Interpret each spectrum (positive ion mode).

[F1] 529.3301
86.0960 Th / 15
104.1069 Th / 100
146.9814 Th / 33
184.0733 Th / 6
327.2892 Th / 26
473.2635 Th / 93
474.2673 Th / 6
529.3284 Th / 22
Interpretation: Fragments with one fitting formula: 104.1069 C5H14NO+, 86.0960 C5H12N+. Retention 10.5 min.

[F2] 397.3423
85.0283 Th / 100 (C4H5O2+)
379.3325 Th / 54 (C23H43N2O2+ (H2O lost))
395.2766 Th / 35
397.3424 Th / 45 (C23H45N2O3+ (precursor))
Interpretation: Tentative composition C23H45N2O3+. Estimated probability 0.84. Retention 11.1 min.

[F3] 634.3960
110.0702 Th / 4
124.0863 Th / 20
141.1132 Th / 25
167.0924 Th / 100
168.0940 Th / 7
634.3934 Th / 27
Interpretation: Fragments with one fitting formula: 141.1132 C6H13N4+, 124.0863 C6H10N3+. Retention 10.3 min.

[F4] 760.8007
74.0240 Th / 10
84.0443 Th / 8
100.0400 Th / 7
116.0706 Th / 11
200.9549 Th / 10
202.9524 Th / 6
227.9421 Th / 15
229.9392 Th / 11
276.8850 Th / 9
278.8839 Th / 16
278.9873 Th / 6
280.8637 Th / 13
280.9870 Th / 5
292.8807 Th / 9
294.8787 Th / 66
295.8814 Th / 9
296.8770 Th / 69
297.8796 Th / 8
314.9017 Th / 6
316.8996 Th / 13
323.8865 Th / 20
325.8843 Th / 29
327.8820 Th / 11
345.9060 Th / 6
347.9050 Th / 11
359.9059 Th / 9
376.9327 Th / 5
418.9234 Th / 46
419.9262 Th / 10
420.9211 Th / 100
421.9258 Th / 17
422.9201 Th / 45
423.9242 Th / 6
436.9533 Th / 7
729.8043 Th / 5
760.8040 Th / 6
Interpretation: Fragments with one fitting formula: 116.0706 C5H10NO2+, 100.0400 C4H6NO2+, 84.0443 C4H6NO+, 74.0240 C2H4NO2+. Retention 8.0 min.

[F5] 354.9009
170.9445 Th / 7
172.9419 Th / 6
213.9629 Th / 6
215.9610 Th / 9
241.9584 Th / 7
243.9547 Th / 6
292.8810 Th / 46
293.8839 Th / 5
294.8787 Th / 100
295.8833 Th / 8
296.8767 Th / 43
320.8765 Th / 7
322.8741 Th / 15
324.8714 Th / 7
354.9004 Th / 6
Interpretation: Likely inorganic or metal-containing ion. Estimated probability 0.80. Retention 7.9 min.

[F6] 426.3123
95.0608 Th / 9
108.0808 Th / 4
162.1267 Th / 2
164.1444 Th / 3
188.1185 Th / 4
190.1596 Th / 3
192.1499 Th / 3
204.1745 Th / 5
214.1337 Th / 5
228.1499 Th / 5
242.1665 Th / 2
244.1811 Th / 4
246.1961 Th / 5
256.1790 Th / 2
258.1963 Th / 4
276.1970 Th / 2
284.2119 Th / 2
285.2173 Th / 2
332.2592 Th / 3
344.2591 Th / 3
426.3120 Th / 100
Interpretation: Fragments with one fitting formula: 108.0808 C7H10N+, 95.0608 C5H7N2+. Tentative formulas, best first: C26H40N3O2+ (score 0.18, explains 83%). Retention 8.4 min.

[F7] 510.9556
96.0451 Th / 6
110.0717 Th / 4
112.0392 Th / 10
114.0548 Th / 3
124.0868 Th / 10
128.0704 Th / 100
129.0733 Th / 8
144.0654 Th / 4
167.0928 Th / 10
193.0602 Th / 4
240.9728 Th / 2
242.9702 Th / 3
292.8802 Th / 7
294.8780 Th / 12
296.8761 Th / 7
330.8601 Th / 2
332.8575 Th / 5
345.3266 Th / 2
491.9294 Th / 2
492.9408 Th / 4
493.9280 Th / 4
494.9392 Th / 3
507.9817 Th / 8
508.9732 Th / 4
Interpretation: Fragments with one fitting formula: 128.0704 C6H10NO2+, 124.0868 C6H10N3+, 112.0392 C5H6NO2+, 96.0451 C5H6NO+. Retention 7.3 min.

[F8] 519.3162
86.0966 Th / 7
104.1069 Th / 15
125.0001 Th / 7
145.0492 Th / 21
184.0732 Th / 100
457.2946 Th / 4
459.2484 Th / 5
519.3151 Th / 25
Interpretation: Fragments with one fitting formula: 104.1069 C5H14NO+, 86.0966 C5H12N+. Retention 9.8 min.

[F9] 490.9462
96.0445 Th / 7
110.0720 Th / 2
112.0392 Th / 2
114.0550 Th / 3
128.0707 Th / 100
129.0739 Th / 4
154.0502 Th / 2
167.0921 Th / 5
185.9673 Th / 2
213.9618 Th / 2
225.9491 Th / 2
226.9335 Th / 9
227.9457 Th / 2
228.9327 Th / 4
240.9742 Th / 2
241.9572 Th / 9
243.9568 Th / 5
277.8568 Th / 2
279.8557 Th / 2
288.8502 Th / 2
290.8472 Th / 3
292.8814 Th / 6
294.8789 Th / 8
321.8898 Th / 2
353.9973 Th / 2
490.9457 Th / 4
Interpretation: Fragments with one fitting formula: 128.0707 C6H10NO2+, 96.0445 C5H6NO+. Retention 7.3 min.

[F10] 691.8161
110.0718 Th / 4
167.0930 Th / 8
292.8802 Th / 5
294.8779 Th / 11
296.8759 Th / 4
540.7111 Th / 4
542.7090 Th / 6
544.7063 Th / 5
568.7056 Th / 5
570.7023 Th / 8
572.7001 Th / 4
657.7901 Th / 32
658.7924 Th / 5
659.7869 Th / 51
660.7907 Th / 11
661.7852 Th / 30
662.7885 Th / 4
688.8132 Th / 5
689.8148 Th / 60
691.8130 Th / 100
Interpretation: Likely inorganic or metal-containing ion. Estimated probability 0.80. Retention 7.2 min.

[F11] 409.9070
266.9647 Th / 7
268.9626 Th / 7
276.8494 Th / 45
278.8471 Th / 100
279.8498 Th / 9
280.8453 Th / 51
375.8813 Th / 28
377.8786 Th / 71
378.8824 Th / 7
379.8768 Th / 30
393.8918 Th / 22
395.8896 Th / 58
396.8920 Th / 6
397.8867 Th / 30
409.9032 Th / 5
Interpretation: Likely inorganic or metal-containing ion. Estimated probability 0.80. Retention 7.3 min.

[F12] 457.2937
71.0856 Th / 4
72.0807 Th / 4
75.0441 Th / 7 (C3H7O2+)
85.1010 Th / 4
98.9842 Th / 100 (H4O4P+)
155.0101 Th / 6 (C3H8O5P+)
173.0207 Th / 77 (C3H10O6P+)
174.0248 Th / 3
285.2789 Th / 27 (C18H37O2+)
286.2830 Th / 4
313.2737 Th / 12 (C19H37O3+)
314.2762 Th / 4
383.2559 Th / 10 (C18H40O6P+ (C3H6O2 lost))
454.3288 Th / 53
455.3330 Th / 22
457.2928 Th / 43 (C21H46O8P+ (precursor))
Interpretation: Tentatively the lipid LPG O-15:0 (C21H45O8P, [M+H]+). Estimated probability 0.70. Retention 9.3 min.

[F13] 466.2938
104.1075 Th / 5 (C5H14NO+)
168.0785 Th / 19 (C5H15NO3P+)
184.0733 Th / 13 (C5H15NO4P+)
294.2791 Th / 100 (C19H36NO+)
295.2831 Th / 18
299.2572 Th / 4 (C18H35O3+)
311.2577 Th / 7 (C19H35O3+)
Interpretation: Tentative composition C22H45NO7P+. Likely class: Glycerophospholipids. Estimated probability 0.85. Retention 8.8 min.

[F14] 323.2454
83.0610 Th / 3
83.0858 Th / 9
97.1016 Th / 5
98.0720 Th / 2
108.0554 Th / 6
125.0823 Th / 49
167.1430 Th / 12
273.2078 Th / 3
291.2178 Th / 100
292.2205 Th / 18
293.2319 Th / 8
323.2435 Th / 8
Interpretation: Mass differences fit CH4O to 291.2178. Fragments with one fitting formula: 108.0554 C5H6N3+, 97.1016 C7H13+, 83.0858 C6H11+. Retention 7.2 min.

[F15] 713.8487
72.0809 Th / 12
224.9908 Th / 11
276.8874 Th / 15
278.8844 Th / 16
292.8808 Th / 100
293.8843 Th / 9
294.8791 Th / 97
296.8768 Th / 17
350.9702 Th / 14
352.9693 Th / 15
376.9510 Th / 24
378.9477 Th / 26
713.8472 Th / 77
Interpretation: Fragments with one fitting formula: 72.0809 C4H10N+. Tentative formulas, best first: C16H11BrCl2N3O20+ (score 0.08, explains 100%). Retention 7.8 min.

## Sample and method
Species: Suberea (sponge)
Sample: extract: dichloromethane-methanol (1:1); method: C18 reversed phase, positive ESI, Bruker ImpactII Qq-TOF; material: frozen sponge tissue; setting: Solomon Islands
Dataset: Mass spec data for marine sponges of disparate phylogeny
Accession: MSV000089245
